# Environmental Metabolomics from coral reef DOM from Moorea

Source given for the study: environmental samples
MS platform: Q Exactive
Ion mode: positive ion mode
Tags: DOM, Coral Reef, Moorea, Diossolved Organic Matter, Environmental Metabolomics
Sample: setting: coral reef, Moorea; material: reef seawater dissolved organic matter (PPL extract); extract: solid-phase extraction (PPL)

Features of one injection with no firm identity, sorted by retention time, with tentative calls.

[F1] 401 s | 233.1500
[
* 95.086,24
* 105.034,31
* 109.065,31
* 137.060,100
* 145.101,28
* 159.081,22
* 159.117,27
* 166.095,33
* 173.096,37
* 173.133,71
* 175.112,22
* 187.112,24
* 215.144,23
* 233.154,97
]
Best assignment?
Fragments with one fitting formula: 109.065 C7H9O+, 95.086 C7H11+. No formula scored well. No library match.

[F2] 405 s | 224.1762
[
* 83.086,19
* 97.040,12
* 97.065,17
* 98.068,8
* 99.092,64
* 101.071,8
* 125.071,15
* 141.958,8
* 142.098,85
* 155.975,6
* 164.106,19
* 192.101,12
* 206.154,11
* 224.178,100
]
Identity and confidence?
Fragments with one fitting formula: 142.098 C6H12N3O+, 125.071 C6H9N2O+, 101.071 C4H9N2O+, 99.092 C5H11N2+, 97.065 C6H9O+, 97.040 C4H5N2O+, 83.086 C6H11+. Candidate ion formulas, none certain: C12H22N3O+ (56% of fragment height). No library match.

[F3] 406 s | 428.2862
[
* 89.060,34 C4H9O2+
* 114.091,40
* 117.055,100 C5H9O3+
* 133.086,25 C6H13O3+
* 161.081,12 C7H13O4+
* 177.113,8 C8H17O4+
* 315.159,9
* 347.186,9
* 355.197,25 C15H31O9+
* 361.167,10
* 375.181,11
* 393.146,12
* 393.198,17
* 428.286,10 precursor
]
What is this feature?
Tentative composition C19H42NO9+. Estimated probability 0.74.

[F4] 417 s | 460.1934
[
* 103.039,26 C4H7O3+
* 117.055,100 C5H9O3+
* 135.065,73 C5H11O4+
* 219.077,9 C11H11N2O3+
* 309.108,18 C14H17N2O6+
]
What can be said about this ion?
Tentative composition C19H30N3O10+. Estimated probability 0.58.

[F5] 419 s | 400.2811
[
* 88.039,19 C3H6NO2+
* 132.102,9 C6H14NO2+
* 170.118,100 C9H16NO2+
* 257.186,26 C13H25N2O3+
* 275.197,10 C13H27N2O4+
* 400.282,33 precursor
]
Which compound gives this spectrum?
Likely formula C20H37N3O5 ([M+H]+, ion C20H38N3O5+). Estimated probability 0.88.
Candidates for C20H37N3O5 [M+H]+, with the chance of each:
O=C(NC1CCCCC1)OCCN(CCO)CCOC(=O)NC1CCCCC1 (in silico) 17%
not listed 83%

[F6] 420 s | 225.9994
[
* 84.960,3
* 100.112,5
* 124.076,7
* 136.022,5 C7H6NS+
* 162.008,4
* 166.095,14
* 166.123,14
* 179.994,100 C8H6NS2+
* 198.004,5 C8H8NOS2+
* 207.989,81 C9H6NOS2+
* 225.999,56 precursor
]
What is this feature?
[M+H]+ of C9H7NO2S2; best candidate, uncertain: 2-(1,3-benzothiazol-2-ylsulfanyl)acetic acid, O=C(O)CSc1nc2ccccc2s1. The call may need more than this one scan. Estimated probability 0.54.
Candidates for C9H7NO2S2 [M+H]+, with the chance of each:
2-(1,3-benzothiazol-2-ylsulfanyl)acetic acid, O=C(O)CSc1nc2ccccc2s1 54%
not listed 46%

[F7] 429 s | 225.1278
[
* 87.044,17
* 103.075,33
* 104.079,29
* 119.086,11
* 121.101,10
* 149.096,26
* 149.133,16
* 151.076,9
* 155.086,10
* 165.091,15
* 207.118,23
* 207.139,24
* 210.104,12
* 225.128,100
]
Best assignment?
The ion is C16H17O+. A better scan would help confirm this.

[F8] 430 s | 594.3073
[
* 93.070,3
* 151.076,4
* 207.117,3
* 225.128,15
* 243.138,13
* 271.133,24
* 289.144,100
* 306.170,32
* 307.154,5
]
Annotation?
Candidate ion formulas, none certain: C34H44NO8+ (92% of fragment height); C29H49NNaO8S+ (95% of fragment height). If C34H44NO8+: main product ions: 307.154 C17H23O5+, 306.170 C17H24NO4+, 289.144 C17H21O4+, 271.133 C17H19O3+, 243.138 C16H19O2+, 225.128 C16H17O+. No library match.
